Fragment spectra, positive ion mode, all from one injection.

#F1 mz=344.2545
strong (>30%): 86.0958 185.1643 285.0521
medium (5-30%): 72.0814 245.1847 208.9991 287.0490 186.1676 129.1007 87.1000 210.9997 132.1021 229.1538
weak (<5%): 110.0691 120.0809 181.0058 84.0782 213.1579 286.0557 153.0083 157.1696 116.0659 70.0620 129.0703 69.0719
Likely formula C17H33N3O4 ([M+H]+, ion C17H34N3O4+). A better scan would help confirm this. Retention 217 s.
Annotated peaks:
- m/z 72.0814 C4H10N+
- m/z 86.0958 C5H12N+
- m/z 120.0809 C8H10N+
- m/z 132.1021 C6H14NO2+
- m/z 185.1643 C10H21N2O+ (C7H13NO3 lost)
- m/z 229.1538 C11H21N2O3+ (C6H13NO lost)
- m/z 245.1847 C12H25N2O3+ (C5H9NO lost)

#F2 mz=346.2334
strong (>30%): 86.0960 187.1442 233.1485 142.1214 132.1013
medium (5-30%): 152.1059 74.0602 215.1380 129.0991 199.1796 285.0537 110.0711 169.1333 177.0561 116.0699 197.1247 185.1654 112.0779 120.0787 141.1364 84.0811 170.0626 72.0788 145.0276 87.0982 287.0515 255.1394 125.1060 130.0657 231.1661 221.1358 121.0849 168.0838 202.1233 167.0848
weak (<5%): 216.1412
[M+H]+ of C16H31N3O5; a weak lead is Thr-Leu-Ile, CCC(C)C(NC(=O)C(CC(C)C)NC(=O)C(N)C(C)O)C(=O)O or something close to it. Likely class: Polypeptides. Retention 219 s.
Annotated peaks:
- m/z 74.0602 C3H8NO+
- m/z 84.0811 C5H10N+
- m/z 86.0960 C5H12N+
- m/z 110.0711 C5H8N3+
- m/z 116.0699 C5H10NO2+
- m/z 121.0849 C5H13O3+
- m/z 125.1060 C7H13N2+
- m/z 132.1013 C6H14NO2+
- m/z 142.1214 C8H16NO+
- m/z 145.0276 C9H5O2+
- m/z 152.1059 C9H14NO+ (C7H18N2O4 lost)
- m/z 167.0848 C13H11+ (C3H21N3O5 lost)
- m/z 169.1333 C9H17N2O+ (C7H15NO4 lost)
- m/z 187.1442 C9H19N2O2+ (C7H13NO3 lost)
- m/z 199.1796 C11H23N2O+ (C5H9NO4 lost)
- m/z 215.1380 C10H19N2O3+ (C6H13NO2 lost)
- m/z 233.1485 C10H21N2O4+ (C6H11NO lost)

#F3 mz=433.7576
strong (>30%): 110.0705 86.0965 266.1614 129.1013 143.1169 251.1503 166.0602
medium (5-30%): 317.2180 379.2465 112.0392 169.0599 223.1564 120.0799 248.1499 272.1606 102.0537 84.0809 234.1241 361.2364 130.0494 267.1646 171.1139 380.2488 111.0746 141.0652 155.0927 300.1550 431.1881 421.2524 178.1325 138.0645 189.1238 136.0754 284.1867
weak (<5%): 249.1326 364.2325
Fragments with one fitting formula: 169.0599 C7H9N2O3+, 141.0652 C6H9N2O2+, 136.0754 C8H10NO+, 130.0494 C5H8NO3+, 120.0799 C8H10N+, 112.0392 C5H6NO2+, 110.0705 C5H8N3+, 86.0965 C5H12N+, 84.0809 C5H10N+. Possible markers: 120.0799 (phenylalanine immonium), 110.0705 (histidine immonium), 86.0965 (leucine or isoleucine immonium). Retention 220 s.

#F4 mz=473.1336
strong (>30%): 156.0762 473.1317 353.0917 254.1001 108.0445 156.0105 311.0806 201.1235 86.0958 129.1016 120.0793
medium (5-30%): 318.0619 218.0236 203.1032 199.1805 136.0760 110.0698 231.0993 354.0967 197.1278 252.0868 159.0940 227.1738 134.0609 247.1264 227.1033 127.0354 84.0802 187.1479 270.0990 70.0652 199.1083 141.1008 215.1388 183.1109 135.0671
Likely formula C18H24N4O9S ([M+H]+, ion C18H25N4O9S+). Retention 221 s.
Annotated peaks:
- m/z 70.0652 C4H8N+
- m/z 84.0802 C5H10N+
- m/z 86.0958 C5H12N+
- m/z 108.0445 C6H6NO+
- m/z 129.1016 C6H13N2O+
- m/z 136.0760 C8H10NO+
- m/z 141.1008 C7H13N2O+
- m/z 156.0105 C6H6NO2S+
- m/z 156.0762 C6H10N3O2+
- m/z 159.0940 C7H15N2S+
- m/z 187.1479 C14H19+
- m/z 197.1278 C10H17N2O2+
- m/z 201.1235 C9H17N2O3+
- m/z 215.1388 C10H19N2O3+
- m/z 231.0993 C12H13N3O2+•
- m/z 247.1264 C14H19N2S+
- m/z 252.0868 C12H14NO5+
- m/z 254.1001 C10H14N4O4+•
- m/z 311.0806 C12H15N4O4S+ (C6H10O5 lost)
- m/z 473.1317 precursor

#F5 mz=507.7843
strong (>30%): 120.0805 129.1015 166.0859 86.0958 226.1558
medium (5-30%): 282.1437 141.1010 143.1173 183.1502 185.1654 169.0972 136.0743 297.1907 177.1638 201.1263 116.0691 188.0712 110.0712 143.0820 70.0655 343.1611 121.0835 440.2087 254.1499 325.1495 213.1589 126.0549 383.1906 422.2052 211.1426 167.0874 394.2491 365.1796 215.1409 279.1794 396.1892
Fragments with one fitting formula: 143.1173 C7H15N2O+, 126.0549 C6H8NO2+, 120.0805 C8H10N+, 86.0958 C5H12N+, 70.0655 C4H8N+. Possible markers: 120.0805 (phenylalanine immonium), 86.0958 (leucine or isoleucine immonium). Retention 230 s.

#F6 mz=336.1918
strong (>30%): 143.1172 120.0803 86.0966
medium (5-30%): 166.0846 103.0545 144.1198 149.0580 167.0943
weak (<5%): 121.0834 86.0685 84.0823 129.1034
[M+H]+ of C17H25N3O4; a weak lead is Gly-Leu-Phe, CC(C)CC(NC(=O)CN)C(=O)NC(Cc1ccccc1)C(=O)O or something close to it. Retention 230 s.
Possible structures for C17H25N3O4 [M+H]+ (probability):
- 0.20 Gly-Leu-Phe, CC(C)CC(NC(=O)CN)C(=O)NC(Cc1ccccc1)C(=O)O
- 0.06 Leu-Gly-Phe, CC(C)CC(N)C(=O)NCC(=O)NC(Cc1ccccc1)C(=O)O
- 0.06 Gly-Ile-Phe, CCC(C)C(NC(=O)CN)C(=O)NC(Cc1ccccc1)C(=O)O
- 0.03 Gly-Phe-Leu, CC(C)CC(NC(=O)C(Cc1ccccc1)NC(=O)CN)C(=O)O
- 0.65 none of these
Annotated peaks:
- m/z 86.0966 C5H12N+
- m/z 103.0545 C8H7+
- m/z 120.0803 C8H10N+
- m/z 143.1172 C7H15N2O+ (C10H11NO3 lost)

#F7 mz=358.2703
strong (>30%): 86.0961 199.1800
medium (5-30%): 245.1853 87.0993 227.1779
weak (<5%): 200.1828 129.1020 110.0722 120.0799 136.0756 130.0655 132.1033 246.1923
Likely formula C18H35N3O4 ([M+H]+, ion C18H36N3O4+). Retention 232 s.
Possible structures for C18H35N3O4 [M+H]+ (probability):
- 0.15 Leu-leu-leu, CC(C)CC(N)C(=O)NC(CC(C)C)C(=O)NC(CC(C)C)C(=O)O
- 0.04 Ile-Ile-Ile, CCC(C)C(N)C(=O)NC(C(=O)NC(C(=O)O)C(C)CC)C(C)CC
- 0.81 none of these
Annotated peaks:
- m/z 86.0961 C5H12N+
- m/z 129.1020 C6H13N2O+
- m/z 199.1800 C11H23N2O+ (C7H13NO3 lost)
- m/z 227.1779 C17H23+ (CH13N3O4 lost)
- m/z 245.1853 C12H25N2O3+ (C6H11NO lost)

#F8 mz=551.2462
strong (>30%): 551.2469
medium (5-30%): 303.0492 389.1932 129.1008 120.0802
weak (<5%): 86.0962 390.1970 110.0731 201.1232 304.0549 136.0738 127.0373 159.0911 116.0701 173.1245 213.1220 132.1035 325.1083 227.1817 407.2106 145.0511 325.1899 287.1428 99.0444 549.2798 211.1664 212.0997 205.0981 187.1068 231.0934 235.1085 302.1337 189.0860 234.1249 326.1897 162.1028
Precursor loses C6H10O5 to 389.1932. Fragments with one fitting formula: 159.0911 C10H11N2+, 120.0802 C8H10N+, 116.0701 C5H10NO2+, 99.0444 C5H7O2+, 86.0962 C5H12N+. Possible markers: 159.0911 (tryptophan immonium), 120.0802 (phenylalanine immonium), 86.0962 (leucine or isoleucine immonium). Retention 236 s.

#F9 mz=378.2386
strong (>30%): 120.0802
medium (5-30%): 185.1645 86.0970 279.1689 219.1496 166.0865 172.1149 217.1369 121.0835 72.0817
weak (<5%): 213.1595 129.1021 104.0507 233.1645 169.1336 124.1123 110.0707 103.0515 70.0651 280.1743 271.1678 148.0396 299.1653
[M+H]+ of C20H31N3O4; a weak lead is Val-Ile-Phe, CCC(C)C(NC(=O)C(N)C(C)C)C(=O)NC(Cc1ccccc1)C(=O)O or something close to it. Likely class: Polypeptides. Retention 237 s.
Possible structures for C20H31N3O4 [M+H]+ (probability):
- 0.19 Val-Leu-Phe, CC(C)CC(NC(=O)C(N)C(C)C)C(=O)NC(Cc1ccccc1)C(=O)O
- 0.08 Val-Ile-Phe, CCC(C)C(NC(=O)C(N)C(C)C)C(=O)NC(Cc1ccccc1)C(=O)O
- 0.73 none of these
Annotated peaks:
- m/z 86.0970 C5H12N+
- m/z 120.0802 C8H10N+
- m/z 129.1021 C6H13N2O+
- m/z 166.0865 C9H12NO2+
- m/z 185.1645 C10H21N2O+ (C10H11NO3 lost)
- m/z 213.1595 C11H21N2O2+ (C9H11NO2 lost)
- m/z 279.1689 C15H23N2O3+ (C5H9NO lost)

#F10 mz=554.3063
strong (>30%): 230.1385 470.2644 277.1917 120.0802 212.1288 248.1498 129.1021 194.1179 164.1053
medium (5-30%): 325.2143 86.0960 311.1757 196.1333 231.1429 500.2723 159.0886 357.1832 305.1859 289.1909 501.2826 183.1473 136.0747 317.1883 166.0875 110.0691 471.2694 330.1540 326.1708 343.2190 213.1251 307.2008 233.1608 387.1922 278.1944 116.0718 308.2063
Precursor loses 3 H2O to 500.2723. Fragments with one fitting formula: 129.1021 C6H13N2O+, 120.0802 C8H10N+, 86.0960 C5H12N+. Possible markers: 120.0802 (phenylalanine immonium), 86.0960 (leucine or isoleucine immonium). Retention 244 s.

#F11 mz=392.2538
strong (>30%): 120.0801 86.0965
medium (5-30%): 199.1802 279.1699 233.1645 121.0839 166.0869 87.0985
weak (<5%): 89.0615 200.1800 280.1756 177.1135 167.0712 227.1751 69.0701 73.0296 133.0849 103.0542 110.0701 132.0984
[M+H]+ of C21H33N3O4; a weak lead is Leu-Ile-Phe, CCC(C)C(NC(=O)C(N)CC(C)C)C(=O)NC(Cc1ccccc1)C(=O)O or something close to it. Likely class: Polypeptides. Retention 250 s.
Possible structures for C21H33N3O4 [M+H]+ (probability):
- 0.14 Leu-Leu-Phe, CC(C)CC(N)C(=O)NC(CC(C)C)C(=O)NC(Cc1ccccc1)C(=O)O
- 0.05 Ile-Leu-Phe, CCC(C)C(N)C(=O)NC(CC(C)C)C(=O)NC(Cc1ccccc1)C(=O)O
- 0.04 Ile-Ile-Phe, CCC(C)C(N)C(=O)NC(C(=O)NC(Cc1ccccc1)C(=O)O)C(C)CC
- 0.03 Leu-Ile-Phe, CCC(C)C(NC(=O)C(N)CC(C)C)C(=O)NC(Cc1ccccc1)C(=O)O
- 0.74 none of these
Annotated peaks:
- m/z 86.0965 C5H12N+
- m/z 120.0801 C8H10N+
- m/z 199.1802 C11H23N2O+ (C10H11NO3 lost)
- m/z 233.1645 C14H21N2O+ (C7H13NO3 lost)
- m/z 279.1699 C15H23N2O3+ (C6H11NO lost)

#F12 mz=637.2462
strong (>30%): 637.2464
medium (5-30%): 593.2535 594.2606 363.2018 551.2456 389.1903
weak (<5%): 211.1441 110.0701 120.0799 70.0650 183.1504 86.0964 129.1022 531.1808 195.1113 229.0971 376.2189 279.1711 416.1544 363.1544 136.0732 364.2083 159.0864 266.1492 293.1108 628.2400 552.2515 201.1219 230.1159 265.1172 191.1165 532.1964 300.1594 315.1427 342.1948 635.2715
Precursor loses CO2 to 593.2535, C3H2O3 to 551.2456. Fragments with one fitting formula: 129.1022 C6H13N2O+, 120.0799 C8H10N+, 86.0964 C5H12N+, 70.0650 C4H8N+. Possible markers: 120.0799 (phenylalanine immonium), 86.0964 (leucine or isoleucine immonium), 70.0650 (proline immonium). Retention 250 s.

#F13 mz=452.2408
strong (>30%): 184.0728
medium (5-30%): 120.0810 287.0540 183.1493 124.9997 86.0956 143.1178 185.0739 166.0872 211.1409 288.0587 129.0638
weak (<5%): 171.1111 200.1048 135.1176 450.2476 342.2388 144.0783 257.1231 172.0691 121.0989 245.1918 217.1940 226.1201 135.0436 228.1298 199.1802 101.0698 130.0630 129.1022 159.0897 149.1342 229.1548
Tentatively the lipid PC 12:1 (C20H38NO8P, [M+H]+). Retention 255 s.
Annotated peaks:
- m/z 86.0956 C5H12N+
- m/z 120.0810 C8H10N+
- m/z 124.9997 C2H6O4P+
- m/z 184.0728 C5H15NO4P+
- m/z 200.1048 C6H19NO4P+

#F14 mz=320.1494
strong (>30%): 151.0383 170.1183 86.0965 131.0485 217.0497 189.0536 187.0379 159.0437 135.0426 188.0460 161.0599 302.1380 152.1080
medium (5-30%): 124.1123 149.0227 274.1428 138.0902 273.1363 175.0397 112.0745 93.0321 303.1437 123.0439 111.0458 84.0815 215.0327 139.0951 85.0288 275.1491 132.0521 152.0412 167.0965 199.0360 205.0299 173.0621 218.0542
[M+H]+ of C17H21NO5; best candidate, uncertain: O=C(C=CC(O)C(O)c1ccc2c(c1)OCO2)N1CCCCC1. Likely class: Benzodioxoles. Retention 256 s.
Possible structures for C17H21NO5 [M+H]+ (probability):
- 0.56 O=C(C=CC(O)C(O)c1ccc2c(c1)OCO2)N1CCCCC1
- 0.08 O=C(C(O)C(O)C=Cc1ccc2c(c1)OCO2)N1CCCCC1
- 0.36 none of these
Annotated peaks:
- m/z 85.0288 C4H5O2+
- m/z 86.0965 C5H12N+
- m/z 112.0745 C6H10NO+
- m/z 123.0439 C7H7O2+ (C10H15NO3 lost)
- m/z 124.1123 C8H14N+ (C9H8O5 lost)
- m/z 131.0485 C9H7O+ (C8H15NO4 lost)
- m/z 138.0902 C8H12NO+ (C9H10O4 lost)
- m/z 149.0227 C8H5O3+ (C9H17NO2 lost)
- m/z 151.0383 C8H7O3+ (C9H15NO2 lost)
- m/z 159.0437 C10H7O2+ (C7H15NO3 lost)
- m/z 161.0599 C10H9O2+ (C7H13NO3 lost)
- m/z 187.0379 C11H7O3+ (C6H15NO2 lost)
- m/z 188.0460 C11H8O3+•
- m/z 189.0536 C11H9O3+ (C6H13NO2 lost)
- m/z 217.0497 C12H9O4+ (C5H13NO lost)
- m/z 273.1363 C16H19NO3+•
- m/z 274.1428 C16H20NO3+ (CH2O2 lost)
- m/z 302.1380 C17H20NO4+ (H2O lost)

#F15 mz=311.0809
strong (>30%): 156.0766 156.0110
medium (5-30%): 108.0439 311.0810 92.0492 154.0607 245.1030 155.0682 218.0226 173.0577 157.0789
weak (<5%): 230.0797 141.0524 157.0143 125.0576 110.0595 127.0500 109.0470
Likely Sulfadimethoxine, COc1cc(NS(=O)(=O)c2ccc(N)cc2)nc(OC)n1 (C12H14N4O4S, [M+H]+). Retention 261 s.
Possible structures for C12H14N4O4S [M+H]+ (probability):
- 0.79 Sulfadimethoxine, COc1cc(NS(=O)(=O)c2ccc(N)cc2)nc(OC)n1
- 0.09 sulphamoprine, COc1cc(OC)nc(NS(=O)(=O)c2ccc(N)cc2)n1
- 0.05 Sulfadoxine, COc1ncnc(NS(=O)(=O)c2ccc(N)cc2)c1OC
- 0.07 none of these
Annotated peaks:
- m/z 92.0492 C6H6N+ (*c1ccc(N)cc1)
- m/z 108.0439 C6H6NO+
- m/z 154.0607 C6H8N3O2+ (*Nc1cc(OC)nc(OC)n1)
- m/z 156.0110 C6H6NO2S+ (*S(=O)(=O)c1ccc(N)cc1)
- m/z 156.0766 C6H10N3O2+ (*Nc1cc(OC)nc(OC)n1)
- m/z 218.0226 C6H8N3O4S+ (*S(=O)(=O)Nc1cc(OC)nc(OC)n1)
- m/z 245.1030 C12H13N4O2+ (H2O2S lost)
- m/z 311.0810 precursor

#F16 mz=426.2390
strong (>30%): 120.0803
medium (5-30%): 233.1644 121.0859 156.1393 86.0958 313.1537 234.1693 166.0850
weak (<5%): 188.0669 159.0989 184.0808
[M+H]+ of C24H31N3O4; a weak lead is Leu-Phe-Phe, CC(C)CC(N)C(=O)NC(Cc1ccccc1)C(=O)NC(Cc1ccccc1)C(=O)O or something close to it. Likely class: Polypeptides. Retention 265 s.
Possible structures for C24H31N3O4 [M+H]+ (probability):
- 0.25 Phe-Leu-Phe, CC(C)CC(NC(=O)C(N)Cc1ccccc1)C(=O)NC(Cc1ccccc1)C(=O)O
- 0.14 Leu-Phe-Phe, CC(C)CC(N)C(=O)NC(Cc1ccccc1)C(=O)NC(Cc1ccccc1)C(=O)O
- 0.04 Phe-Phe-Leu, CC(C)CC(NC(=O)C(Cc1ccccc1)NC(=O)C(N)Cc1ccccc1)C(=O)O
- 0.03 Phe-Ile-Phe, CCC(C)C(NC(=O)C(N)Cc1ccccc1)C(=O)NC(Cc1ccccc1)C(=O)O
- 0.54 none of these
Annotated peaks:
- m/z 86.0958 C5H12N+
- m/z 120.0803 C8H10N+
- m/z 166.0850 C9H12NO2+
- m/z 188.0669 C6H10N3O4+
- m/z 233.1644 C14H21N2O+ (C10H11NO3 lost)
- m/z 313.1537 C18H21N2O3+ (C6H11NO lost)

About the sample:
Source given for the study: food fermentation metagenome
Acquired on: maXis
Preparation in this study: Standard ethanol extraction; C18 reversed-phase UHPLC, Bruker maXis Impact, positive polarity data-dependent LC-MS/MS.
Sample: dose: 7 uL injection; extract: ethanol; method: maXis Impact, C18 RP-UHPLC, positive mode LC-MS/MS
Project: GFOP - Food - Plate4 fermented
